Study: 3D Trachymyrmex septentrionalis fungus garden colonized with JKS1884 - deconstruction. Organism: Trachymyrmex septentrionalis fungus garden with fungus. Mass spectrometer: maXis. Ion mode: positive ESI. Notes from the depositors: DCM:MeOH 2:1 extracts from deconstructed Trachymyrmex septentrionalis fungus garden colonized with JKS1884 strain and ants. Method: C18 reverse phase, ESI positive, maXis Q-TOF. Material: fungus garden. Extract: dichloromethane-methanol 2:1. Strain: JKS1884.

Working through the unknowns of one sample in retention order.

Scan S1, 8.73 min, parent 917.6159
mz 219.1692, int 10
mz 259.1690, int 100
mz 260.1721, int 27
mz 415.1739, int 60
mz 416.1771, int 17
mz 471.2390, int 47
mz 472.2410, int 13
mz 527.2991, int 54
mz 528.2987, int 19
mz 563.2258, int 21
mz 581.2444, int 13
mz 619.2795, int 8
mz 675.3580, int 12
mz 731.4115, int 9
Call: Likely CC(C)(C)c1cc(CCC(=O)OCC(CO)(COC(=O)CCc2cc(C(C)(C)C)c(O)c(C(C)(C)C)c2)COC(=O)CCc2cc(C(C)(C)C)c(O)c(C(C)(C)C)c2)cc(C(C)(C)C)c1O (C56H84O10, [M+H]+). Confidence 0.72.
Ranked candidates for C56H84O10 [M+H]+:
  CC(C)(C)c1cc(CCC(=O)OCC(CO)(COC(=O)CCc2cc(C(C)(C)C)c(O)c(C(C)(C)C)c2)COC(=O)CCc2cc(C(C)(C)C)c(O)c(C(C)(C)C)c2)cc(C(C)(C)C)c1O 0.72
  something else 0.28
Assigned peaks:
  259.1690 C17H23O2+
  415.1739 C23H27O7+
  471.2390 C27H35O7+
  527.2991 C31H43O7+
  563.2258 C32H35O9+

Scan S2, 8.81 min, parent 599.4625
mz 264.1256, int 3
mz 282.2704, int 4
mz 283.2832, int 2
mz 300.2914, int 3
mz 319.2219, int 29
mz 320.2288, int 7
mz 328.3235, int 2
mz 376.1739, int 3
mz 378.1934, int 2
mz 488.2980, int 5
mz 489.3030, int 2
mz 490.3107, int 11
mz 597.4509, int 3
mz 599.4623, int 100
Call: Best ion formula, uncertain: C36H64NaO5+. This scan alone may not settle the call.

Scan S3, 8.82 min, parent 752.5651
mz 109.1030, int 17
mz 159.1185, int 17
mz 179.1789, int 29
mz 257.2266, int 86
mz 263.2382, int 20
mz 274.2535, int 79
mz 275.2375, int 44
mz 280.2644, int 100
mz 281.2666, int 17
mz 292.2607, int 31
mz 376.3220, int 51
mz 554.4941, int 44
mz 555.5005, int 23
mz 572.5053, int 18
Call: A weak lead: HexCer 37:4;O3, C43H77NO9, [M+H]+. Confidence 0.51.
Assigned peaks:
  179.1789 C13H23+
  257.2266 C19H29+
  263.2382 C18H31O+
  274.2535 C19H32N+
  275.2375 C19H31O+
  280.2644 C18H34NO+
  376.3220 C24H42NO2+
  554.4941 C37H64NO2+
  555.5005 C34H67O5+
  572.5053 C37H66NO3+

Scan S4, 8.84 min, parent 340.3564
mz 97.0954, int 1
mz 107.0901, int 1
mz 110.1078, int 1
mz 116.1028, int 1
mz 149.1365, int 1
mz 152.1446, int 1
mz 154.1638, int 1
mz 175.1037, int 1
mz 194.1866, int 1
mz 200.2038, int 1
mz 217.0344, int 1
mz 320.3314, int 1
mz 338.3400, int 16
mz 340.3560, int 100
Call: Best ion formula, uncertain: C22H46NO+. This scan alone may not settle the call.

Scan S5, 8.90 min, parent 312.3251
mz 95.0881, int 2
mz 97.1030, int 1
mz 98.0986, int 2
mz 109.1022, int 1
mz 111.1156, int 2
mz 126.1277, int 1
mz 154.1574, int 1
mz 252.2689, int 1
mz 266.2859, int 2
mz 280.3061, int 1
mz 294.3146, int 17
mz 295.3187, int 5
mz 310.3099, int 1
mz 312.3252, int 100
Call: Ion C20H42NO+, likely [M+H]+ of C20H41NO; structure open. Confidence 0.88.
Assigned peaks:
  109.1022 C8H13+
  126.1277 C8H16N+
  252.2689 C17H34N+ loss of C3H8O
  266.2859 C18H36N+ loss of C2H6O
  294.3146 C20H40N+ loss of H2O
  312.3252 precursor

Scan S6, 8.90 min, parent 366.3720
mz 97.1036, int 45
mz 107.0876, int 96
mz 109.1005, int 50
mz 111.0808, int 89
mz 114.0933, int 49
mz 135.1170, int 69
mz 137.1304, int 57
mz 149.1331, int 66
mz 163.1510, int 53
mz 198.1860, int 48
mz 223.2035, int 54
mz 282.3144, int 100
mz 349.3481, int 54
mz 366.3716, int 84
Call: Best ion formula, uncertain: C24H48NO+. This scan alone may not settle the call.

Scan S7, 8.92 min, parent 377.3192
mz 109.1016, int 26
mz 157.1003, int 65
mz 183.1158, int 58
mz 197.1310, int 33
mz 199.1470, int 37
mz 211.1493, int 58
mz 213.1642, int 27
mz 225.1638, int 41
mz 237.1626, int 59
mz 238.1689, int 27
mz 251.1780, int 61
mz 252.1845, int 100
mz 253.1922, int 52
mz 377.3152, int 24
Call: Best ion formula, uncertain: C28H41+. This scan alone may not settle the call.

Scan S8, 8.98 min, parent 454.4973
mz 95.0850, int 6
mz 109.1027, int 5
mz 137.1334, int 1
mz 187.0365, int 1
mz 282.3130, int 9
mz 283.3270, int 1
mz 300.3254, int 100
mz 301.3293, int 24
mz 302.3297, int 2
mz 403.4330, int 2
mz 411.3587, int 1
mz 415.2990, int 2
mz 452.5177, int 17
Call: Best ion formula, uncertain: C30H64NO+. Confidence 0.81.
Assigned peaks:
  95.0850 C7H11+
  300.3254 C19H42NO+

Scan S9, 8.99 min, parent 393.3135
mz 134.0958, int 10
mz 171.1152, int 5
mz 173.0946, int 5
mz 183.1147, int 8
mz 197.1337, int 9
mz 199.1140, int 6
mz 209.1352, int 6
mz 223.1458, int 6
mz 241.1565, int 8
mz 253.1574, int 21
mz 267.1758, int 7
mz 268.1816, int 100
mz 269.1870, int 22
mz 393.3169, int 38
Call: Best ion formula, uncertain: C28H41O+. This scan alone may not settle the call. Confidence 0.75.
Ranked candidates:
  1alpha,25-dihydroxyvitamin D2, C=C1C(=CC=C2CCCC3(C)C2CCC3C(C)C=CC(C)C(C)(C)O)CC(O)CC1O as [M+H-2H2O]+ 0.16
  ergosta-7,9(11),22-trien-3beta,5beta,6beta-triol, CC(C)C(C)C=CC(C)C1CCC2C3=CC(O)C4(O)CC(O)CCC4(C)C3=CCC21C as [M+H-2H2O]+ 0.05
  C=C(C=CC(C)C1CCC2C3=CC=C4CCCCC4(C)C3CCC21C)C(C)C=O as [M+H]+ 0.04
  something else 0.75
Assigned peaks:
  197.1337 C15H17+
  267.1758 C19H23O+
  268.1816 C19H24O+•
  393.3169 precursor

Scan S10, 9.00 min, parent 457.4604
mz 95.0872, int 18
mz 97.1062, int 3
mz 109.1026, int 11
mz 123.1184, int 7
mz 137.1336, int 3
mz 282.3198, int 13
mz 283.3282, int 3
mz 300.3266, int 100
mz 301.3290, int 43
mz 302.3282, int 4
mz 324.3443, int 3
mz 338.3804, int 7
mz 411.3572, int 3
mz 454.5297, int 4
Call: Best ion formula, uncertain: C29H61O3+. This scan alone may not settle the call. Much of the strong signal is not assigned to this ion.

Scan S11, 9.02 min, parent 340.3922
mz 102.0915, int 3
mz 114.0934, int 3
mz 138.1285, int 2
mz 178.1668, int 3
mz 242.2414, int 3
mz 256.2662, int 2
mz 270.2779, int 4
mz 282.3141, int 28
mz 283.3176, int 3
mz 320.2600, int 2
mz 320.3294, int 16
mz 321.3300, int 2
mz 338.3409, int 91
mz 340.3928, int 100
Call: Best ion formula, uncertain: C23H50N+. This scan alone may not settle the call.

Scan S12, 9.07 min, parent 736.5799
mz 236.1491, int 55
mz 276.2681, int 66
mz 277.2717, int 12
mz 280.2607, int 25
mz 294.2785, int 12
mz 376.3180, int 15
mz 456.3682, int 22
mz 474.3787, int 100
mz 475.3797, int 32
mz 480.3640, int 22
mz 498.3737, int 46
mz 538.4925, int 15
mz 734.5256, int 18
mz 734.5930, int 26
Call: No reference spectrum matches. Formula: undetermined.

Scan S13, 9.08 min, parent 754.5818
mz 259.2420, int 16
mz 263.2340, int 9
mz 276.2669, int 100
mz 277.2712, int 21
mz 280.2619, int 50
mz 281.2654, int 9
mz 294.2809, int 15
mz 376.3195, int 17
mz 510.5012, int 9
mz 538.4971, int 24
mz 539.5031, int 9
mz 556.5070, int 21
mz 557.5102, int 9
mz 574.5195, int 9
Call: The ion is C43H80NO9+.

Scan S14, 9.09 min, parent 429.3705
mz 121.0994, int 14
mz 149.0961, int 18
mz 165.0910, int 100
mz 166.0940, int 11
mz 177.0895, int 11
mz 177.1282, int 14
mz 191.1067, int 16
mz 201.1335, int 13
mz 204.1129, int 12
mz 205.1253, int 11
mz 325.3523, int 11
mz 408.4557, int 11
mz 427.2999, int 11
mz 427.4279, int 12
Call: Best ion formula, uncertain: C29H49O2+. Confidence 0.83.
Assigned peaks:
  149.0961 C10H13O+
  165.0910 C10H13O2+
  177.1282 C12H17O+
  191.1067 C12H15O2+

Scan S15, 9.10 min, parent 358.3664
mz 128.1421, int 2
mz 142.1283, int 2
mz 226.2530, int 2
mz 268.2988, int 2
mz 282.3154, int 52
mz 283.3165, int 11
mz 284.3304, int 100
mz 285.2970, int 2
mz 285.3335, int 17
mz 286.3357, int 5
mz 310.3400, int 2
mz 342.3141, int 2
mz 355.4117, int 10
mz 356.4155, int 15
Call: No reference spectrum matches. Tentative formulas, best first: C22H48NO2+, score 0.49.

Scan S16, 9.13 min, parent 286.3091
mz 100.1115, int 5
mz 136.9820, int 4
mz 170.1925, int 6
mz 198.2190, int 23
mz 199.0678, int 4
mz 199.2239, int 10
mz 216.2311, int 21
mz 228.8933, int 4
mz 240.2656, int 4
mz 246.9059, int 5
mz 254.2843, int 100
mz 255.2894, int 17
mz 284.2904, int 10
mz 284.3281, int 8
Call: Best ion formula, uncertain: C18H40NO+. This scan alone may not settle the call. Confidence 0.84.
Assigned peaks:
  100.1115 C6H14N+
  254.2843 C17H36N+ loss of CH4O

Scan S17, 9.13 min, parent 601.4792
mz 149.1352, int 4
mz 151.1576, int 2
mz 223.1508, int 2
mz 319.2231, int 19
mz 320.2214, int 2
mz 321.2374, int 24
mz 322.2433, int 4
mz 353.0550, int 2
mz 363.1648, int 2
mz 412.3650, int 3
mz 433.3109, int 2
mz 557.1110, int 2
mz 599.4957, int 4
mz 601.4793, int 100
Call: Best ion formula, uncertain: C36H66NaO5+. This scan alone may not settle the call.

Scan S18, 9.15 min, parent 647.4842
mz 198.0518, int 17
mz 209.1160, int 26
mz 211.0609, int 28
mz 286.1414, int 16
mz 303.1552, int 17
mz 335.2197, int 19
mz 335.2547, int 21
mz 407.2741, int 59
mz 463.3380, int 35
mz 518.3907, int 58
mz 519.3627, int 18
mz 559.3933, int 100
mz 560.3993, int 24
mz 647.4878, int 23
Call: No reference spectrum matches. Tentative formulas, best first: C34H67N2O9+, score 0.76. Top candidate: [M+H]+ of C34H66N2O9. Assuming C34H67N2O9+: fragment formulas: 559.3933 C29H55N2O8+, 519.3627 C26H51N2O8+, 463.3380 C23H47N2O7+, 407.2741 C19H39N2O7+, 335.2547 C16H35N2O5+, 335.2197 C15H31N2O6+, 303.1552 C13H23N2O6+, 211.0609 C10H11O5+.

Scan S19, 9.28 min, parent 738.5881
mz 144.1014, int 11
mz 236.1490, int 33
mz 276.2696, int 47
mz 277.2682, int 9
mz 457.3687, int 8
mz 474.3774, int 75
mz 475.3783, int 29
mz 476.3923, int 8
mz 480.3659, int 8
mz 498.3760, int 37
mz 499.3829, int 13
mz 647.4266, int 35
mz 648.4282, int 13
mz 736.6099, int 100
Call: Best ion formula, uncertain: C43H80NO8+.

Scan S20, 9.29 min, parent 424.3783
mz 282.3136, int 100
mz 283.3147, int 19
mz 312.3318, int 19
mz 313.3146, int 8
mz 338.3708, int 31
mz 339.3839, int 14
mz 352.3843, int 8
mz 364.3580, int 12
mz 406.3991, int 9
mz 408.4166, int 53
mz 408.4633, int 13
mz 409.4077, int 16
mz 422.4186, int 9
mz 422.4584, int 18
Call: Best ion formula, uncertain: C26H50NO3+. This scan alone may not settle the call. Much of the strong signal is not assigned to this ion.

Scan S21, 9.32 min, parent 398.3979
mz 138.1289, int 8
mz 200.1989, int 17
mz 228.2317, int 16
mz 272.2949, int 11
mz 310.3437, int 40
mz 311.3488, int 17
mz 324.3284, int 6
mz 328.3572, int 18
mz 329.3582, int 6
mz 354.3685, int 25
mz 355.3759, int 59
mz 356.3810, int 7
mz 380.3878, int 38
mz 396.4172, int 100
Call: Best ion formula, uncertain: C25H52NO2+. Much of the strong signal is not assigned to this ion.

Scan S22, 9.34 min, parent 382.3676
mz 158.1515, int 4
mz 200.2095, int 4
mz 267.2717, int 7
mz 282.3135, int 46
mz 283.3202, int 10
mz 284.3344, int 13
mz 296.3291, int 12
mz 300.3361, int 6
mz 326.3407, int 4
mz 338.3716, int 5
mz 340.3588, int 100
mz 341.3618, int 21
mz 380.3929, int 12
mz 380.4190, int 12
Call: The ion is C24H48NO2+. This scan alone may not settle the call.

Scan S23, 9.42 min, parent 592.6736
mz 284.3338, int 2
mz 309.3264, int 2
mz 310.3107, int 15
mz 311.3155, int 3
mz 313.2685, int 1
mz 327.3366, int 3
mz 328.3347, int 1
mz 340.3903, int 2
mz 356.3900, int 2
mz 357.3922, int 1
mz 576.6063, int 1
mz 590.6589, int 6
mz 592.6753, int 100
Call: Best ion formula, uncertain: C41H86N+.

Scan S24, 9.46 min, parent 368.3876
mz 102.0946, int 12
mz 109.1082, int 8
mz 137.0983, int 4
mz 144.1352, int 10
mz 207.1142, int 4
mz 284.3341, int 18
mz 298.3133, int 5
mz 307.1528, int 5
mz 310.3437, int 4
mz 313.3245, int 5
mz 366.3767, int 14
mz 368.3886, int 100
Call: Best ion formula, uncertain: C24H50NO+. This scan alone may not settle the call.

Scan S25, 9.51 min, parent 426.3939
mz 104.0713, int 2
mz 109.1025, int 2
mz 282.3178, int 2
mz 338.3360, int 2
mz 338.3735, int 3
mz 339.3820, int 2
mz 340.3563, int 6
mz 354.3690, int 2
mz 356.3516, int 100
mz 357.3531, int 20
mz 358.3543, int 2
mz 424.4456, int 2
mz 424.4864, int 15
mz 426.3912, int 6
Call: The ion is C26H52NO3+. This scan alone may not settle the call. Confidence 0.93.
Assigned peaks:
  340.3563 C22H46NO+ loss of C4H6O2
  356.3516 C22H46NO2+ loss of C4H6O
  426.3912 precursor

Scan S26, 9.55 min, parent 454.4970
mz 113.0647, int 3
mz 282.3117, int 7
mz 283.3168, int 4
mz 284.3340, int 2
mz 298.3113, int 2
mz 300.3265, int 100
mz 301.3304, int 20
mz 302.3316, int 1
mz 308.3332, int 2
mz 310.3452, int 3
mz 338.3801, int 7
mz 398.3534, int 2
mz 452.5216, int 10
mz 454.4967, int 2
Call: Best ion formula, uncertain: C30H64NO+. Confidence 0.81.
Assigned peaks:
  300.3265 C19H42NO+
  338.3801 C23H48N+
  454.4967 precursor

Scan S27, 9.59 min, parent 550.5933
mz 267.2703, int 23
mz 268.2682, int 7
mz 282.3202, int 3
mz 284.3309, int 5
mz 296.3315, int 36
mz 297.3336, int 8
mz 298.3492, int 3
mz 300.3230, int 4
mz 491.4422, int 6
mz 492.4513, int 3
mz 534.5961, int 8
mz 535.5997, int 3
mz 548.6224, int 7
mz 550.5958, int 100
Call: Best ion formula, uncertain: C37H76NO+. This scan alone may not settle the call. Confidence 0.70.
Assigned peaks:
  267.2703 C18H35O+
  284.3309 C19H42N+
  296.3315 C20H42N+
  550.5958 precursor

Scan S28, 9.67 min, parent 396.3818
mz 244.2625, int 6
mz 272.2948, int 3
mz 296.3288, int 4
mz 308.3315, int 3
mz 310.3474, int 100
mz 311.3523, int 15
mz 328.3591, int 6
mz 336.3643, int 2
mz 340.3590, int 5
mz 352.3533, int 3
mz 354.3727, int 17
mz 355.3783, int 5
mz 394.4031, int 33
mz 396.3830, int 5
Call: Best ion formula, uncertain: C25H50NO2+. Confidence 0.64.
Assigned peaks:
  244.2625 C15H34NO+
  310.3474 C21H44N+ loss of C4H6O2
  328.3591 C21H46NO+ loss of C4H4O
  340.3590 C22H46NO+ loss of C3H4O
  354.3727 C23H48NO+ loss of C2H2O
  396.3830 precursor

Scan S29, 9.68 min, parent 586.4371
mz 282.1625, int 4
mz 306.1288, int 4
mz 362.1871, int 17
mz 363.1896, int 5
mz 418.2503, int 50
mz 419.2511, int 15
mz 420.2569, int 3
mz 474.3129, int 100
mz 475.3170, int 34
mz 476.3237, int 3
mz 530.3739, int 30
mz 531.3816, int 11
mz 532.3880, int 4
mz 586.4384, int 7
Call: Ion C36H61NO3P+, likely [M+H]+ of C36H60NO3P; structure open. Confidence 0.83.
Ranked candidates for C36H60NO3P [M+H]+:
  CCCCN(CCCC)P(=O)(Oc1ccc(C(C)(C)C)cc1C(C)(C)C)Oc1ccc(C(C)(C)C)cc1C(C)(C)C (in silico) 0.11
  CC(C)(C)c1cc(C(C)(C)C)c(OP(N)(=O)Oc2c(C(C)(C)C)cc(C(C)(C)C)cc2C(C)(C)C)c(C(C)(C)C)c1 (in silico) 0.03
  something else 0.86
Assigned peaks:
  362.1871 C20H29NO3P+
  418.2503 C24H37NO3P+
  474.3129 C28H45NO3P+
  530.3739 C32H53NO3P+ loss of C4H8
  531.3816 C32H54NO3P+•
  586.4384 precursor
